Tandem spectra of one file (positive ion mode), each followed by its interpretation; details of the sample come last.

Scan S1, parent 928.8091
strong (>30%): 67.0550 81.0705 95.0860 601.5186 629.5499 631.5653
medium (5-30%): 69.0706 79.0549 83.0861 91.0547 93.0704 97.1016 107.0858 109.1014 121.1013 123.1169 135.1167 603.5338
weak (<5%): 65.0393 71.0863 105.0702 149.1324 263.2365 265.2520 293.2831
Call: Low-mass fragments fit 135.1167 C10H15+, 123.1169 C9H15+, 121.1013 C9H13+, 109.1014 C8H13+, 107.0858 C8H11+, 97.1016 C7H13+, 95.0860 C7H11+, 93.0704 C7H9+, 91.0547 C7H7+, 83.0861 C6H11+, 81.0705 C6H9+, 79.0549 C6H7+, 69.0706 C5H9+, 67.0550 C5H7+. The spectrum may be mixed. It comes off at 982 s. Energy setting: 40.

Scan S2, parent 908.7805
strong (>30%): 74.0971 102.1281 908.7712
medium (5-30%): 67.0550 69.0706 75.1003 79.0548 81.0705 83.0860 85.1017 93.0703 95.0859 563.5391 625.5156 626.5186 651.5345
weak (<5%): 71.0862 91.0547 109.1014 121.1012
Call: The ion is C57H104NaO6+. What was isolated is the M+1 isotope of that ion. The spectrum may be mixed. It comes off at 981 s. Energy setting: 40.

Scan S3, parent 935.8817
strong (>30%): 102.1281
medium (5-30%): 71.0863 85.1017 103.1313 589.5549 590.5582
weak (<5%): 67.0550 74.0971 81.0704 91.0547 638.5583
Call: Low-mass fragments fit 102.1281 C6H16N+, 85.1017 C6H13+, 71.0863 C5H11+. The spectrum may be mixed. It comes off at 981 s. Energy setting: 40.

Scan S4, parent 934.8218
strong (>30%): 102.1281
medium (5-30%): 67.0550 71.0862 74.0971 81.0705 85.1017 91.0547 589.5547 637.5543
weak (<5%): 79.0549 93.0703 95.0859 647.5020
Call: Tentative composition C61H108NO5+. Confidence 0.59. The spectrum may be mixed. It comes off at 980 s. Energy setting: 40.
Peak assignments: 67.0550: C5H7+ | 71.0862: C5H11+ | 81.0705: C6H9+ | 85.1017: C6H13+ | 91.0547: C7H7+ | 95.0859: C7H11+ | 589.5547: C39H73O3+ | 637.5543: C43H73O3+

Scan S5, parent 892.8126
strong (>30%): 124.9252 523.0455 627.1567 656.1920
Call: The ion is C56H108NO6+. What was isolated is the M+2 isotope of that ion. The spectrum may be mixed. It comes off at 983 s. Energy setting: 40.

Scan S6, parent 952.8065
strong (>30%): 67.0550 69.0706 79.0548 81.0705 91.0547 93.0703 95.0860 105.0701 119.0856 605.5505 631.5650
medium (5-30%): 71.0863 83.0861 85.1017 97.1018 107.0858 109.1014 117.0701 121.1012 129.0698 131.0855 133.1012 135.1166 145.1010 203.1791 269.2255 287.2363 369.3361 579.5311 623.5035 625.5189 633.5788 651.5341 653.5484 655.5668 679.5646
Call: Low-mass fragments fit 145.1010 C11H13+, 135.1166 C10H15+, 133.1012 C10H13+, 131.0855 C10H11+, 129.0698 C10H9+, 121.1012 C9H13+, 119.0856 C9H11+, 117.0701 C9H9+, 109.1014 C8H13+, 107.0858 C8H11+, 105.0701 C8H9+, 97.1018 C7H13+, 95.0860 C7H11+, 93.0703 C7H9+, 91.0547 C7H7+, 85.1017 C6H13+, 83.0861 C6H11+, 81.0705 C6H9+, 79.0548 C6H7+, 71.0863 C5H11+, 69.0706 C5H9+, 67.0550 C5H7+. The spectrum may be mixed. It comes off at 982 s. Energy setting: 40.

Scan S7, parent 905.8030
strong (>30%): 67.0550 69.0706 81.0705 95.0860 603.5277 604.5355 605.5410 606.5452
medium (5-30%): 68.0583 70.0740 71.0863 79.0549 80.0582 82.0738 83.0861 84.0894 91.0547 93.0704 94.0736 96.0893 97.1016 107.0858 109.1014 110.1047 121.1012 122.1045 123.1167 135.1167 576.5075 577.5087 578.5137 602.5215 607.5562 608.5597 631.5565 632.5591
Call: Low-mass fragments fit 135.1167 C10H15+, 123.1167 C9H15+, 121.1012 C9H13+, 109.1014 C8H13+, 107.0858 C8H11+, 97.1016 C7H13+, 95.0860 C7H11+, 93.0704 C7H9+, 91.0547 C7H7+, 83.0861 C6H11+, 81.0705 C6H9+, 79.0549 C6H7+, 71.0863 C5H11+, 69.0706 C5H9+, 67.0550 C5H7+. The spectrum may be mixed. It comes off at 983 s. Energy setting: 40.

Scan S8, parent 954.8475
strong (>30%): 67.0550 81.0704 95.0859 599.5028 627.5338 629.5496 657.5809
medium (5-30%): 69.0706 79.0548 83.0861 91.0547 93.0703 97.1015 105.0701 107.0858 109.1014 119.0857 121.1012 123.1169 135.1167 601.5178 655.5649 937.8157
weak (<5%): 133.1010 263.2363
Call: Tentative composition C61H112NO6+. It comes off at 983 s. Energy setting: 40.
Peak assignments: 67.0550: C5H7+ | 69.0706: C5H9+ | 79.0548: C6H7+ | 81.0704: C6H9+ | 83.0861: C6H11+ | 91.0547: C7H7+ | 93.0703: C7H9+ | 95.0859: C7H11+ | 97.1015: C7H13+ | 105.0701: C8H9+ | 107.0858: C8H11+ | 109.1014: C8H13+ | 119.0857: C9H11+ | 121.1012: C9H13+ | 123.1169: C9H15+ | 133.1010: C10H13+ | 135.1167: C10H15+ | 263.2363: C18H31O+ | 599.5028: C39H67O4+ | 601.5178: C39H69O4+ | 627.5338: C41H71O4+ | 629.5496: C41H73O4+ | 655.5649: C43H75O4+ | 657.5809: C43H77O4+

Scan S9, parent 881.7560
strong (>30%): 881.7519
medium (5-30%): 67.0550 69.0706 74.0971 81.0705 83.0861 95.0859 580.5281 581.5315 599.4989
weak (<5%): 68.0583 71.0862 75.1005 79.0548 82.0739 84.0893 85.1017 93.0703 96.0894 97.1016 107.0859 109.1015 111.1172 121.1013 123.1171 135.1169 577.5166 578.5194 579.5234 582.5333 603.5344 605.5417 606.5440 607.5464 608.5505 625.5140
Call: Low-mass fragments fit 135.1169 C10H15+, 123.1171 C9H15+, 121.1013 C9H13+, 111.1172 C8H15+, 109.1015 C8H13+, 107.0859 C8H11+, 97.1016 C7H13+, 95.0859 C7H11+, 93.0703 C7H9+, 85.1017 C6H13+, 83.0861 C6H11+, 81.0705 C6H9+, 79.0548 C6H7+, 74.0971 C4H12N+, 71.0862 C5H11+, 69.0706 C5H9+, 67.0550 C5H7+. It comes off at 981 s. Energy setting: 40.

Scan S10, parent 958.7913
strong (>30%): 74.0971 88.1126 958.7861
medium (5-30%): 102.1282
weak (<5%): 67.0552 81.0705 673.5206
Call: Tentative composition C61H106NaO6+. What was isolated is the M+1 isotope of that ion. The spectrum may be mixed. It comes off at 979 s. Energy setting: 40.

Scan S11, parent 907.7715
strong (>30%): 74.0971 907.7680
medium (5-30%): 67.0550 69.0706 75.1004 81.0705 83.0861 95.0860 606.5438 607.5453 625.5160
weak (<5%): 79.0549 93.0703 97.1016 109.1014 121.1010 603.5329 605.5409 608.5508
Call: Low-mass fragments fit 109.1014 C8H13+, 95.0860 C7H11+, 93.0703 C7H9+, 83.0861 C6H11+, 81.0705 C6H9+, 79.0549 C6H7+, 74.0971 C4H12N+, 69.0706 C5H9+, 67.0550 C5H7+. It comes off at 981 s. Energy setting: 40.

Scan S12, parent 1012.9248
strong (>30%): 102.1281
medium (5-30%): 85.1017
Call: Tentative composition C65H122NO6+. Class: Glycerolipids. Confidence 0.88. It comes off at 983 s. Energy setting: 40.
Peak assignments: 85.1017: C6H13+

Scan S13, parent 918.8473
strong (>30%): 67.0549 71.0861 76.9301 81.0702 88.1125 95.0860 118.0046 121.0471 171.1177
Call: Tentative composition C58H112NO6+. Class: Glycerolipids. Confidence 0.88. It comes off at 980 s. Energy setting: 40.
Peak assignments: 67.0549: C5H7+ | 71.0861: C5H11+ | 81.0702: C6H9+ | 95.0860: C7H11+ | 171.1177: C13H15+

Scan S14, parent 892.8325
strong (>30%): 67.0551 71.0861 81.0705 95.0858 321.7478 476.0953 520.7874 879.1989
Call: Tentative composition C56H110NO6+. Confidence 0.69. It comes off at 980 s. Energy setting: 40.
Peak assignments: 67.0551: C5H7+ | 71.0861: C5H11+ | 81.0705: C6H9+ | 95.0858: C7H11+

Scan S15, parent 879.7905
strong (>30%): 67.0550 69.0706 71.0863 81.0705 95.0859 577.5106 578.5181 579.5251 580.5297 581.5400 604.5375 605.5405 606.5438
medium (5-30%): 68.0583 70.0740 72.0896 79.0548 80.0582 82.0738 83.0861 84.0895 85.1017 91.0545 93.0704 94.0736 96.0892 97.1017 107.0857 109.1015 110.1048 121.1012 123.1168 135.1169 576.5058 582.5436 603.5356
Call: Low-mass fragments fit 135.1169 C10H15+, 123.1168 C9H15+, 121.1012 C9H13+, 109.1015 C8H13+, 107.0857 C8H11+, 97.1017 C7H13+, 95.0859 C7H11+, 93.0704 C7H9+, 91.0545 C7H7+, 85.1017 C6H13+, 83.0861 C6H11+, 81.0705 C6H9+, 79.0548 C6H7+, 71.0863 C5H11+, 69.0706 C5H9+, 67.0550 C5H7+. The spectrum may be mixed. It comes off at 983 s. Energy setting: 40.

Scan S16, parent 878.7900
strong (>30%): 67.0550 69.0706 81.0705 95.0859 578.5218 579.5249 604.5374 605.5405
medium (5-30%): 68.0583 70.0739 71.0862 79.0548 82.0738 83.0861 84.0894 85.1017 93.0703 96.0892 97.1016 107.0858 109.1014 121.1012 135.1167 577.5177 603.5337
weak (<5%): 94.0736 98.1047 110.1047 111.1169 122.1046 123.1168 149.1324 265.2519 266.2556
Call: Low-mass fragments fit 135.1167 C10H15+, 121.1012 C9H13+, 109.1014 C8H13+, 107.0858 C8H11+, 97.1016 C7H13+, 95.0859 C7H11+, 93.0703 C7H9+, 85.1017 C6H13+, 83.0861 C6H11+, 81.0705 C6H9+, 79.0548 C6H7+, 71.0862 C5H11+, 69.0706 C5H9+, 67.0550 C5H7+. The spectrum may be mixed. It comes off at 981 s. Energy setting: 40.

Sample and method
Organism: Mus musculus
Acquired on: Thermo Q Exactive Plus Orbitrap
Genotype: Fgf21 floxed control (wild type)
Time: 2 weeks post-surgery
Method: positive ion mode, reversed phase C18
Material: heart
Treatment: sham surgery (control)
Sample metadata: sample source: Heart
Project: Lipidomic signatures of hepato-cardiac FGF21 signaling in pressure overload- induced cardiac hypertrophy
